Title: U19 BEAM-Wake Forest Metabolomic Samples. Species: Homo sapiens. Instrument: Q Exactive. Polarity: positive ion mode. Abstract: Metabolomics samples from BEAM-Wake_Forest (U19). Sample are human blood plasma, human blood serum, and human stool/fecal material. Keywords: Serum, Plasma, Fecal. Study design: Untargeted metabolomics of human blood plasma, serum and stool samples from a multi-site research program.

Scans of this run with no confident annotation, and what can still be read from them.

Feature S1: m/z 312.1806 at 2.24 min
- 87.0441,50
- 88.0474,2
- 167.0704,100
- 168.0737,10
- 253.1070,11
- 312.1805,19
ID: Likely formula C16H26NO5 ([M]+, ion C16H26NO5+).
Peaks: m/z 312.1805 C16H26NO5+ precursor; m/z 253.1070 C13H17O5+ (loss of C3H9N); m/z 167.0704 C9H11O3+; m/z 87.0441 C4H7O2+

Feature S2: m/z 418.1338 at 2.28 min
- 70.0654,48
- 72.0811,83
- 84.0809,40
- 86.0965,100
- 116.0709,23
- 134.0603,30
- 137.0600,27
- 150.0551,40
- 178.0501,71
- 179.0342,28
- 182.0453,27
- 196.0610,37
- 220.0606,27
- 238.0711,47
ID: Likely formula C17H23NO11 ([M+H]+, ion C17H24NO11+).
Peaks: m/z 238.0711 C11H12NO5+; m/z 220.0606 C11H10NO4+; m/z 196.0610 C9H10NO4+; m/z 182.0453 C8H8NO4+; m/z 179.0342 C9H7O4+; m/z 178.0501 C9H8NO3+; m/z 150.0551 C8H8NO2+; m/z 137.0600 C8H9O2+; m/z 134.0603 C8H8NO+; m/z 116.0709 C5H10NO2+; m/z 86.0965 C5H12N+; m/z 84.0809 C5H10N+; m/z 72.0811 C4H10N+; m/z 70.0654 C4H8N+
Possible structures for C17H23NO11 [M+H]+ (probability): 0.11 CC(=O)NC1C(O)C=C(C(=O)O)OC1C(OC(C)=O)C(COC(C)=O)OC(C)=O; 0.89 none of these

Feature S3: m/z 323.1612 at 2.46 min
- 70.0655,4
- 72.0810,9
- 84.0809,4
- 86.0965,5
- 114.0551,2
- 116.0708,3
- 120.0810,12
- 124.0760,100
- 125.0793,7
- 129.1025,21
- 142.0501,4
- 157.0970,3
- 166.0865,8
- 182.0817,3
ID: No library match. Ranked ion formulas (unconfirmed): C16H23N2O5+, score 0.43. Neutral losses: C8H13NO5 to 120.0810. Fragments with one fitting formula: 166.0865 C9H12NO2+, 129.1025 C6H13N2O+, 124.0760 C7H10NO+, 120.0810 C8H10N+, 72.0810 C4H10N+.

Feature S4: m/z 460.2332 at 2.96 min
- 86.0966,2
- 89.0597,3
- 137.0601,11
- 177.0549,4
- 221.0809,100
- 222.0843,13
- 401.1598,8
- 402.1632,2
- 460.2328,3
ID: Tentative composition C25H34NO7+.
Peaks: m/z 460.2328 C25H34NO7+ precursor; m/z 401.1598 C22H25O7+ (loss of C3H9N); m/z 221.0809 C12H13O4+; m/z 177.0549 C10H9O3+; m/z 137.0601 C8H9O2+
Possible structures for C25H34NO7 [M]+ (probability): 0.11 COc1cc(CC(CO)Oc2ccc(C=CC(=O)OCC[N+](C)(C)C)cc2OC)ccc1O (in silico); 0.89 none of these

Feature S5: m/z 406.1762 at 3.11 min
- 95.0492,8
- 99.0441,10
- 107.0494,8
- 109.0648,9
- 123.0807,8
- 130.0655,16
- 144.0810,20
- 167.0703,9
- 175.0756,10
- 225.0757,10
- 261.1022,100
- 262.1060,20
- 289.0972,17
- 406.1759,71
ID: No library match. Ranked ion formulas (unconfirmed): C23H24N3O4+, score 0.83. If right, neutral C23H23N3O4, [M+H]+. If C23H24N3O4+: fragment formulas: 289.0972 C18H13N2O2+, 261.1022 C17H13N2O+, 175.0756 C11H11O2+, 167.0703 C9H11O3+, 144.0810 C10H10N+, 130.0655 C9H8N+, 123.0807 C8H11O+, 109.0648 C7H9O+, 107.0494 C7H7O+, 99.0441 C5H7O2+, 95.0492 C6H7O+.

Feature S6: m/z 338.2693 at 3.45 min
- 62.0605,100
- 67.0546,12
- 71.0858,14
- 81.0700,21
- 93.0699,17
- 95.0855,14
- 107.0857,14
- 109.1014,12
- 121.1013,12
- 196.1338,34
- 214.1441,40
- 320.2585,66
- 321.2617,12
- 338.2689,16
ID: A weak lead: NAE 18:3;O, C20H35NO3, [M+H]+.
Peaks: m/z 338.2689 C20H36NO3+ precursor; m/z 320.2585 C20H34NO2+ (loss of H2O); m/z 214.1441 C11H20NO3+; m/z 196.1338 C11H18NO2+; m/z 121.1013 C9H13+; m/z 109.1014 C8H13+; m/z 107.0857 C8H11+; m/z 95.0855 C7H11+; m/z 93.0699 C7H9+; m/z 81.0700 C6H9+; m/z 71.0858 C5H11+; m/z 67.0546 C5H7+; m/z 62.0605 C2H8NO+

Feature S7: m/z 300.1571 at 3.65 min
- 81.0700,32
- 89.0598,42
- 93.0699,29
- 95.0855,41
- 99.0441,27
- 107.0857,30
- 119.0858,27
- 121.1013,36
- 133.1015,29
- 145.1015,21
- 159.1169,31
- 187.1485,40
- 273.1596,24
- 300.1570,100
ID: Likely formula C16H23NO3 ([M+Na]+, ion C16H23NNaO3+). Class: Piperidines. This ion alone may not settle the call.
Peaks: m/z 300.1570 C16H23NNaO3+ precursor; m/z 187.1485 C14H19+; m/z 159.1169 C12H15+; m/z 145.1015 C11H13+; m/z 133.1015 C10H13+; m/z 121.1013 C9H13+; m/z 119.0858 C9H11+; m/z 107.0857 C8H11+; m/z 99.0441 C5H7O2+; m/z 95.0855 C7H11+; m/z 93.0699 C7H9+; m/z 81.0700 C6H9+

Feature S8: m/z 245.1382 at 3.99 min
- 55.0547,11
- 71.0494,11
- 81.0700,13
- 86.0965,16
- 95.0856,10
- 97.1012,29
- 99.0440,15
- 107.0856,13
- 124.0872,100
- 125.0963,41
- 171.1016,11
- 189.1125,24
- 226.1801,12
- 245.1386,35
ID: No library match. Formula: undetermined. Fragments with one fitting formula: 171.1016 C9H15O3+, 125.0963 C8H13O+, 124.0872 C6H10N3+, 107.0856 C8H11+, 99.0440 C5H7O2+, 97.1012 C7H13+, 95.0856 C7H11+, 86.0965 C5H12N+, 81.0700 C6H9+, 71.0494 C4H7O+, 55.0547 C4H7+. Often a marker: 86.0965 (leucine or isoleucine immonium); isomers are possible.

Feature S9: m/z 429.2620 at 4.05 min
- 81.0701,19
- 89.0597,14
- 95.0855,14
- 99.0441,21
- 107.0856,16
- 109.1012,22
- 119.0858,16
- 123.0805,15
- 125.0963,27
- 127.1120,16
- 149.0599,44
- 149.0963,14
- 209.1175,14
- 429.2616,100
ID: Tentative composition C24H38NaO5+. This ion alone may not settle the call.
Peaks: m/z 429.2616 C24H38NaO5+ precursor; m/z 209.1175 C12H17O3+; m/z 149.0963 C10H13O+; m/z 149.0599 C9H9O2+; m/z 127.1120 C8H15O+; m/z 125.0963 C8H13O+; m/z 123.0805 C8H11O+; m/z 119.0858 C9H11+; m/z 109.1012 C8H13+; m/z 107.0856 C8H11+; m/z 99.0441 C5H7O2+; m/z 95.0855 C7H11+; m/z 81.0701 C6H9+

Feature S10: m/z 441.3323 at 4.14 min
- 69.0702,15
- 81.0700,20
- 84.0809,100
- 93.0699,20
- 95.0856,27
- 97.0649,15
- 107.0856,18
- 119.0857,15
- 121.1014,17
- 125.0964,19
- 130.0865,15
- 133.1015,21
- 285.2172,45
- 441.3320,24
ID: Tentative composition C24H45N2O5+.
Peaks: m/z 441.3320 C24H45N2O5+ precursor; m/z 285.2172 C15H29N2O3+; m/z 133.1015 C10H13+; m/z 130.0865 C6H12NO2+; m/z 125.0964 C8H13O+; m/z 121.1014 C9H13+; m/z 119.0857 C9H11+; m/z 107.0856 C8H11+; m/z 97.0649 C6H9O+; m/z 95.0856 C7H11+; m/z 93.0699 C7H9+; m/z 84.0809 C5H10N+; m/z 81.0700 C6H9+; m/z 69.0702 C5H9+

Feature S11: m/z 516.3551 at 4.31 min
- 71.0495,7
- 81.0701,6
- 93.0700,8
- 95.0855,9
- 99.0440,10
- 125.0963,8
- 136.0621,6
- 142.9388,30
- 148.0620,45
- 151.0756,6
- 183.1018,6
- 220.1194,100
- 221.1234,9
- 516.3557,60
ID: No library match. Formula: undetermined. Fragments with one fitting formula: 151.0756 C9H11O2+, 148.0620 C6H6N5+, 136.0621 C5H6N5+, 125.0963 C8H13O+, 99.0440 C5H7O2+, 95.0855 C7H11+, 93.0700 C7H9+, 81.0701 C6H9+, 71.0495 C4H7O+.

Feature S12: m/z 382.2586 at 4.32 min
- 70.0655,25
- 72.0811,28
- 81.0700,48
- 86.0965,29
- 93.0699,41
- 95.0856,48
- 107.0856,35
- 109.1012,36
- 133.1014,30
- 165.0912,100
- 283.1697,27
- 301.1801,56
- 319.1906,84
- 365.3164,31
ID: Tentative composition C21H36NO5+.
Peaks: m/z 319.1906 C19H27O4+ (loss of C2H9NO); m/z 301.1801 C19H25O3+ (loss of C2H11NO2); m/z 283.1697 C19H23O2+ (loss of C2H13NO3); m/z 165.0912 C10H13O2+; m/z 133.1014 C10H13+; m/z 109.1012 C8H13+; m/z 107.0856 C8H11+; m/z 95.0856 C7H11+; m/z 93.0699 C7H9+; m/z 81.0700 C6H9+

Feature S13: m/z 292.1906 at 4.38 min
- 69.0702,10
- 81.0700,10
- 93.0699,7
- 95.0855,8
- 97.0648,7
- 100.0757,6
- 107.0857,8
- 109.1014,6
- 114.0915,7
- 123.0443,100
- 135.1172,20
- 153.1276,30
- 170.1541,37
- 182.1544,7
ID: [M+H]+ of C17H25NO3; best candidate, uncertain: N-[(3,4-dihydroxyphenyl)methyl]-8-methylnon-6-enamide, CC(C)C=CCCCCC(=O)NCc1ccc(O)c(O)c1.
Peaks: m/z 182.1544 C11H20NO+; m/z 170.1541 C10H20NO+; m/z 153.1276 C10H17O+; m/z 135.1172 C10H15+; m/z 123.0443 C7H7O2+; m/z 114.0915 C6H12NO+; m/z 109.1014 C8H13+; m/z 107.0857 C8H11+; m/z 100.0757 C5H10NO+; m/z 97.0648 C6H9O+; m/z 95.0855 C7H11+; m/z 93.0699 C7H9+; m/z 81.0700 C6H9+; m/z 69.0702 C5H9+
Possible structures for C17H25NO3 [M+H]+ (probability): 0.59 N-[(3,4-dihydroxyphenyl)methyl]-8-methylnon-6-enamide, CC(C)C=CCCCCC(=O)NCc1ccc(O)c(O)c1; 0.41 none of these

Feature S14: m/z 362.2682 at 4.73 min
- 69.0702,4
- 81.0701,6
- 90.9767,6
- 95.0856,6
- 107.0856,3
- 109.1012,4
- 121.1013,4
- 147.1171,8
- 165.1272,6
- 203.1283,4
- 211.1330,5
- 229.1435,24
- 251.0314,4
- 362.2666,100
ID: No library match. Formula: undetermined. Fragments with one fitting formula: 165.1272 C11H17O+, 147.1171 C11H15+, 121.1013 C9H13+, 109.1012 C8H13+, 107.0856 C8H11+, 95.0856 C7H11+, 81.0701 C6H9+, 69.0702 C5H9+.

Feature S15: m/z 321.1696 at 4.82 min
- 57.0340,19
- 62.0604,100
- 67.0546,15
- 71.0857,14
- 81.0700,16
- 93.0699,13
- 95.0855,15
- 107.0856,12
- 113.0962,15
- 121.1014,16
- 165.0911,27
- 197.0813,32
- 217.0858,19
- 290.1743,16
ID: Tentative composition C18H25O5+.
Peaks: m/z 217.0858 C13H13O3+; m/z 197.0813 C10H13O4+; m/z 165.0911 C10H13O2+; m/z 121.1014 C9H13+; m/z 113.0962 C7H13O+; m/z 107.0856 C8H11+; m/z 95.0855 C7H11+; m/z 93.0699 C7H9+; m/z 81.0700 C6H9+; m/z 71.0857 C5H11+; m/z 67.0546 C5H7+; m/z 57.0340 C3H5O+

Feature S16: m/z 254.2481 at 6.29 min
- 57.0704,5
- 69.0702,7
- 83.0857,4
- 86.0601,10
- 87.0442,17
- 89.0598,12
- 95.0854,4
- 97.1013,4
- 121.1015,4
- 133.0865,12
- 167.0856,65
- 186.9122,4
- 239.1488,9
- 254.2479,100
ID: Tentative composition C16H32NO+. The call may need more than this one scan.

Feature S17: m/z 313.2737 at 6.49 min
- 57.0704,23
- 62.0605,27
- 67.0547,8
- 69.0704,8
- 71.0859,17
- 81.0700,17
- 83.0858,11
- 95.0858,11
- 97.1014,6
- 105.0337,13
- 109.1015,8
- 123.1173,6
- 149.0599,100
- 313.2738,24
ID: The ion is C19H37O3+.

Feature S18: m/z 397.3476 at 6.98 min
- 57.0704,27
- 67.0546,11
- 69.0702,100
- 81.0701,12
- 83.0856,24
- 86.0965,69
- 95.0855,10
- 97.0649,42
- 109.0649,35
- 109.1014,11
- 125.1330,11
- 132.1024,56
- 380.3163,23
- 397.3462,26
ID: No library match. Formula: undetermined. Fragments with one fitting formula: 132.1024 C6H14NO2+, 125.1330 C9H17+, 109.1014 C8H13+, 109.0649 C7H9O+, 97.0649 C6H9O+, 95.0855 C7H11+, 86.0965 C5H12N+, 83.0856 C6H11+, 81.0701 C6H9+, 69.0702 C5H9+, 67.0546 C5H7+, 57.0704 C4H9+. Often a marker: 86.0965 (leucine or isoleucine immonium); isomers are possible.

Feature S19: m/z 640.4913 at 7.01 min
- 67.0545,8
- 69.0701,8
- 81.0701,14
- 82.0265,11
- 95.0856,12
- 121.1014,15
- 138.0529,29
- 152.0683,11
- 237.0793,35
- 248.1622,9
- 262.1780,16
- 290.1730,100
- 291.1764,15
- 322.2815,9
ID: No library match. Formula: undetermined. Fragments with one fitting formula: 121.1014 C9H13+, 95.0856 C7H11+, 81.0701 C6H9+, 69.0701 C5H9+, 67.0545 C5H7+.

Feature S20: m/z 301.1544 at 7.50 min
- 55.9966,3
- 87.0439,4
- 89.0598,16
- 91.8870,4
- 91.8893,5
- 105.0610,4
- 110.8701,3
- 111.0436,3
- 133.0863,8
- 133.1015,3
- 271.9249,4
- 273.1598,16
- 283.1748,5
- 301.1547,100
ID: Tentative composition C17H21N2O3+.
Peaks: m/z 301.1547 C17H21N2O3+ precursor; m/z 273.1598 C16H21N2O2+ (loss of CO); m/z 133.1015 C10H13+; m/z 111.0436 C6H7O2+; m/z 87.0439 C4H7O2+

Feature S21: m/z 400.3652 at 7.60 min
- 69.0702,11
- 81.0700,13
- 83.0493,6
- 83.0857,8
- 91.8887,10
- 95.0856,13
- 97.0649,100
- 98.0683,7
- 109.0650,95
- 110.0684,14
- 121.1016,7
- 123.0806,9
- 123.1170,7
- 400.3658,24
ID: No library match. Formula: undetermined. Fragments with one fitting formula: 123.1170 C9H15+, 123.0806 C8H11O+, 121.1016 C9H13+, 109.0650 C7H9O+, 97.0649 C6H9O+, 95.0856 C7H11+, 83.0857 C6H11+, 83.0493 C5H7O+, 81.0700 C6H9+, 69.0702 C5H9+.

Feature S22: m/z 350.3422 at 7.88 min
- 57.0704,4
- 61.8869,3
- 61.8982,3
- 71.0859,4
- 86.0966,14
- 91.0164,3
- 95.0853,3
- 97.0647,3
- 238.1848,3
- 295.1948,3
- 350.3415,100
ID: Tentative composition C23H44NO+.
Peaks: m/z 350.3415 C23H44NO+ precursor; m/z 97.0647 C6H9O+; m/z 95.0853 C7H11+; m/z 86.0966 C5H12N+; m/z 71.0859 C5H11+; m/z 57.0704 C4H9+
